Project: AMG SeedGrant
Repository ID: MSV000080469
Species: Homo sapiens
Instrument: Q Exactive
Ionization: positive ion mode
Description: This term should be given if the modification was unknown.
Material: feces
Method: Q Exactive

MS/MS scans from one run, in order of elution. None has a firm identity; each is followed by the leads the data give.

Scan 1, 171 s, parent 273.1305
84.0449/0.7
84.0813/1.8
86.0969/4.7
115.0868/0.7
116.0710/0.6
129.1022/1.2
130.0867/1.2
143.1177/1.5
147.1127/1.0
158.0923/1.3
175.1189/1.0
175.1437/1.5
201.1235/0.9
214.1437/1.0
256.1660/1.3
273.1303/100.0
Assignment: Small ions: 158.0923 C6H12N3O2+, 147.1127 C6H15N2O2+, 143.1177 C7H15N2O+, 129.1022 C6H13N2O+, 115.0868 C5H11N2O+. No confident formula. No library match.

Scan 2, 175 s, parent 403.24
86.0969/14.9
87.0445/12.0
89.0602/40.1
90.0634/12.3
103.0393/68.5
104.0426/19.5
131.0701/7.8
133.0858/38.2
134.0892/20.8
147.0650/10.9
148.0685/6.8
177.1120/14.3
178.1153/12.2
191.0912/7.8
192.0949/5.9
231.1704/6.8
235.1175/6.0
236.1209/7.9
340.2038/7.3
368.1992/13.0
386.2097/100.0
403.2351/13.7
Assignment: Small ions: 131.0701 C6H11O3+, 103.0393 C4H7O3+, 89.0602 C4H9O2+, 87.0445 C4H7O2+, 86.0969 C5H12N+. Possible markers: 89.0602 (polyethylene glycol unit). No confident formula. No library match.

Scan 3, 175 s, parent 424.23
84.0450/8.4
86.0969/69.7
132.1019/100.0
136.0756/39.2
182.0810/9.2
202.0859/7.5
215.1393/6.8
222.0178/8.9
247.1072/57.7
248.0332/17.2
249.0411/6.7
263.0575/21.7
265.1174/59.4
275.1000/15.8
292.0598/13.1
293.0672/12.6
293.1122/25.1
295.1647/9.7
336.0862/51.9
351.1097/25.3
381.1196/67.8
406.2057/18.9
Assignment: Small ions: 136.0756 C8H10NO+, 132.1019 C6H14NO2+, 86.0969 C5H12N+, 84.0450 C4H6NO+. Possible markers: 136.0756 (tyrosine immonium), 86.0969 (leucine or isoleucine immonium). No confident formula. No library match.

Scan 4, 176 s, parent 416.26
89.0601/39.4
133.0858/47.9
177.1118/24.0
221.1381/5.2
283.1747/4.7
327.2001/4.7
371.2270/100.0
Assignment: Small ions: 89.0601 C4H9O2+. Possible markers: 89.0601 (polyethylene glycol unit). No confident formula. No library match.

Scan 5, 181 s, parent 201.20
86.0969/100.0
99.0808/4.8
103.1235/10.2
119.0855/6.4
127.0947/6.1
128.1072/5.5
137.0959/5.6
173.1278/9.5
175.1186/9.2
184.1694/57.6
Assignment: No confident formula. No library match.

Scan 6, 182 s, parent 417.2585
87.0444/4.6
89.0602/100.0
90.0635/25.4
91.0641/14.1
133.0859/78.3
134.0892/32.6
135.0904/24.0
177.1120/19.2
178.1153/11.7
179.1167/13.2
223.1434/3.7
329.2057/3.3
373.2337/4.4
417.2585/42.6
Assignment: Small ions: 89.0602 C4H9O2+. Possible markers: 89.0602 (polyethylene glycol unit). No confident formula. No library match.

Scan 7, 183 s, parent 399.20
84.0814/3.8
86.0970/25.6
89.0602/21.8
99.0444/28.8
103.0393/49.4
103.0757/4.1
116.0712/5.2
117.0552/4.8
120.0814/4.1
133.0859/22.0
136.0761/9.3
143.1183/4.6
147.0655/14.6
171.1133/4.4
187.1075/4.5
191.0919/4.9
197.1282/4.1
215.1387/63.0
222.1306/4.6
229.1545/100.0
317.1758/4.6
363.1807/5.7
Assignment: Small ions: 136.0761 C8H10NO+, 116.0712 C5H10NO2+, 103.0393 C4H7O3+, 99.0444 C5H7O2+, 89.0602 C4H9O2+, 86.0970 C5H12N+. Possible markers: 89.0602 (polyethylene glycol unit), 86.0970 (leucine or isoleucine immonium). No confident formula. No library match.

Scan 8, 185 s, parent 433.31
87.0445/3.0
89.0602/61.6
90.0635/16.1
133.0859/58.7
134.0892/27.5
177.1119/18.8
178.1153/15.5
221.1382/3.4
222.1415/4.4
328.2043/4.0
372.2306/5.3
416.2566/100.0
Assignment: Small ions: 89.0602 C4H9O2+. Possible markers: 89.0602 (polyethylene glycol unit). No confident formula. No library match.

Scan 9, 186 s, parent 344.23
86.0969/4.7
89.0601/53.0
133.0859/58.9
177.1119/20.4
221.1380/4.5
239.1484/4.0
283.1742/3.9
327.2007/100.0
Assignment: Small ions: 89.0601 C4H9O2+. Possible markers: 89.0601 (polyethylene glycol unit). No confident formula. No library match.

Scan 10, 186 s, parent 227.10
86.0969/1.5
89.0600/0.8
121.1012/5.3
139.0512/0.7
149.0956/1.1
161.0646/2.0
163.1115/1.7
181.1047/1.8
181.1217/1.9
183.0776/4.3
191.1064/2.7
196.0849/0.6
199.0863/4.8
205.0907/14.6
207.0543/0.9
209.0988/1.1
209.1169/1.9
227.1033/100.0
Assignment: Small ions: 89.0600 C4H9O2+, 86.0969 C5H12N+. No confident formula. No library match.

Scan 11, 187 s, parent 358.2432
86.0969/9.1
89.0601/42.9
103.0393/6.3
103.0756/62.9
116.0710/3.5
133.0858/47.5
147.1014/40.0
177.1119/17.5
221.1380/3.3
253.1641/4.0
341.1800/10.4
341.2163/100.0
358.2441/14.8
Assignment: Small ions: 103.0756 C5H11O2+, 103.0393 C4H7O3+, 89.0601 C4H9O2+, 86.0969 C5H12N+. Possible markers: 89.0601 (polyethylene glycol unit). No confident formula. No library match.

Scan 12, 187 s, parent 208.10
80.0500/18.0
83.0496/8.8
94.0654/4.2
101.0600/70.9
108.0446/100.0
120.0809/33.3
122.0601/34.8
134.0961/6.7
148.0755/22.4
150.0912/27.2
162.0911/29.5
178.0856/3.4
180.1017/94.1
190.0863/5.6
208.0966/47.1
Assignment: Small ions: 101.0600 C5H9O2+. No confident formula. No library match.

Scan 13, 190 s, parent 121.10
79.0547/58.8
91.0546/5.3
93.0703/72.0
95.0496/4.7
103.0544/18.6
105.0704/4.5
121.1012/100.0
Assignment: Small ions: 105.0704 C8H9+, 93.0703 C7H9+, 91.0546 C7H7+, 79.0547 C6H7+. No confident formula. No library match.

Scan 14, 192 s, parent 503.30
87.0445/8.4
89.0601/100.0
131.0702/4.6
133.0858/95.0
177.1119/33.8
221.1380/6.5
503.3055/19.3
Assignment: Small ions: 89.0601 C4H9O2+, 87.0445 C4H7O2+. Possible markers: 89.0601 (polyethylene glycol unit). No confident formula. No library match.

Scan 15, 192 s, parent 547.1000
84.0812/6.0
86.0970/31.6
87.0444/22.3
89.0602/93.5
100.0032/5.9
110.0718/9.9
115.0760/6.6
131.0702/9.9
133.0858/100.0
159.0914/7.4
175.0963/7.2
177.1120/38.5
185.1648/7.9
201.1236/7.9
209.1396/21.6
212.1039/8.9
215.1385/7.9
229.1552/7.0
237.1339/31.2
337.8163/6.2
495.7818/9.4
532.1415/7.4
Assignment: Small ions: 159.0914 C10H11N2+, 131.0702 C6H11O3+, 115.0760 C6H11O2+, 100.0032 C3H2NO3+, 89.0602 C4H9O2+, 87.0444 C4H7O2+, 86.0970 C5H12N+, 84.0812 C5H10N+. Possible markers: 89.0602 (polyethylene glycol unit), 86.0970 (leucine or isoleucine immonium). No confident formula. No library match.

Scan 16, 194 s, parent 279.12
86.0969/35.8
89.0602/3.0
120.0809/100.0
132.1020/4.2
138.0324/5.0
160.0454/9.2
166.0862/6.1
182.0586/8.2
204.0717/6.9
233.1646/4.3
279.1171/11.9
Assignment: Small ions: 120.0809 C8H10N+, 86.0969 C5H12N+. Possible markers: 120.0809 (phenylalanine immonium), 86.0969 (leucine or isoleucine immonium). No confident formula. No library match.

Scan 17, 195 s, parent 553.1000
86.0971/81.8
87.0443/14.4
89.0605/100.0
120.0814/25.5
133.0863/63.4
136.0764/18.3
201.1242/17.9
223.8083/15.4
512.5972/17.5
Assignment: Small ions: 136.0764 C8H10NO+, 120.0814 C8H10N+, 87.0443 C4H7O2+, 86.0971 C5H12N+. Possible markers: 136.0764 (tyrosine immonium), 120.0814 (phenylalanine immonium), 86.0971 (leucine or isoleucine immonium). No confident formula. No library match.

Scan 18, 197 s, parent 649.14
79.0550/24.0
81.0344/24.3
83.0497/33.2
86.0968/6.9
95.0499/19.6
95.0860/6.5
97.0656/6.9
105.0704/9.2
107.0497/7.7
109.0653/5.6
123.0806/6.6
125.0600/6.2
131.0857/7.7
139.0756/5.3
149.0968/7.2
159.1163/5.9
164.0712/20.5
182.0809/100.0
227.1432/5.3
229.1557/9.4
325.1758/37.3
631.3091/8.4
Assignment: Small ions: 159.1163 C12H15+, 149.0968 C10H13O+, 131.0857 C10H11+, 125.0600 C7H9O2+, 123.0806 C8H11O+, 109.0653 C7H9O+, 107.0497 C7H7O+, 105.0704 C8H9+, 95.0860 C7H11+, 86.0968 C5H12N+, 83.0497 C5H7O+. No confident formula. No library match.

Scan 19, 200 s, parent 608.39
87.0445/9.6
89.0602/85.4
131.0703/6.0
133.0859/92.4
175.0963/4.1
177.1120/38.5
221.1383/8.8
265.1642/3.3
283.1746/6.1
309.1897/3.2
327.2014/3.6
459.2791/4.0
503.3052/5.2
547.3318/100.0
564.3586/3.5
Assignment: Small ions: 131.0703 C6H11O3+, 89.0602 C4H9O2+, 87.0445 C4H7O2+. Possible markers: 89.0602 (polyethylene glycol unit). No confident formula. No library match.

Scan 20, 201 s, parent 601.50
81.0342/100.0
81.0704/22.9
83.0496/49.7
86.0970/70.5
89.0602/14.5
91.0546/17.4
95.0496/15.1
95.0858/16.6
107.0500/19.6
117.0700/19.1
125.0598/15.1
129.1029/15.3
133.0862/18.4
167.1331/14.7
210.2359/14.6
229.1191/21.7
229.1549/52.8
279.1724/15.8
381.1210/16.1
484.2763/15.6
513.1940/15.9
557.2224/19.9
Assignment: Small ions: 129.1029 C6H13N2O+, 125.0598 C7H9O2+, 117.0700 C9H9+, 95.0858 C7H11+, 95.0496 C6H7O+, 91.0546 C7H7+, 89.0602 C4H9O2+, 86.0970 C5H12N+, 83.0496 C5H7O+, 81.0704 C6H9+, 81.0342 C5H5O+. Possible markers: 91.0546 (benzyl or tropylium), 86.0970 (leucine or isoleucine immonium). No confident formula. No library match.

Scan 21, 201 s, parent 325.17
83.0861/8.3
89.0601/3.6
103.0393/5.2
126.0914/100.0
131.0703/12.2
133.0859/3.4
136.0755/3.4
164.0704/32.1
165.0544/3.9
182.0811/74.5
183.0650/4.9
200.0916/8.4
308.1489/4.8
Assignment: Small ions: 126.0914 C7H12NO+, 103.0393 C4H7O3+, 83.0861 C6H11+. No confident formula. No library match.

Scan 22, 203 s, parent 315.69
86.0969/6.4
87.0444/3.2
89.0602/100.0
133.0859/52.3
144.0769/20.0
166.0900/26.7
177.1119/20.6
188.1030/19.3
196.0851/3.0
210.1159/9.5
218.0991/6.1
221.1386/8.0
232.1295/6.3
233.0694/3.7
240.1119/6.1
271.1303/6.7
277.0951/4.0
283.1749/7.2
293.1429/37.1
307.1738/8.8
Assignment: Small ions: 89.0602 C4H9O2+, 86.0969 C5H12N+. Possible markers: 89.0602 (polyethylene glycol unit). No confident formula. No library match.
